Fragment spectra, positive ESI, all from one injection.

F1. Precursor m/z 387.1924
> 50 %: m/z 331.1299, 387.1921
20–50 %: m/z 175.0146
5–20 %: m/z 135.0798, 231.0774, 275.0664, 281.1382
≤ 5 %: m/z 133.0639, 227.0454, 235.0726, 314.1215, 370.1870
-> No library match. Candidate ion formulas, none certain: C19H32O6P+ 0.45. Mass differences fit C4H8 to 331.1299. RT = 0.7 min

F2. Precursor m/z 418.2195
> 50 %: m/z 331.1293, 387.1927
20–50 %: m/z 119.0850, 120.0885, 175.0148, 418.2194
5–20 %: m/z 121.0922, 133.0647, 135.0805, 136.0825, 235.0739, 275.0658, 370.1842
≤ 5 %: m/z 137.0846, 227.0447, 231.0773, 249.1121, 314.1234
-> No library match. Formula: undetermined. By mass alone: 135.0805 C9H11O+, 119.0850 C9H11+. RT = 0.7 min

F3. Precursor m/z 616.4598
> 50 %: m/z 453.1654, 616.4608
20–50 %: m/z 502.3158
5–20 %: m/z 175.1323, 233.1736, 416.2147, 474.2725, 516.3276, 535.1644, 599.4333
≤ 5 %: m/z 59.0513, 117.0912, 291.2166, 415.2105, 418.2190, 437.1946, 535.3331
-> Ion formula probably C30H66NO11+. A better scan would help confirm this. Much of the strong signal is not assigned to this ion. RT = 0.6 min

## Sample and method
Sample origin: Homo sapiens
Material: plasma
Dataset: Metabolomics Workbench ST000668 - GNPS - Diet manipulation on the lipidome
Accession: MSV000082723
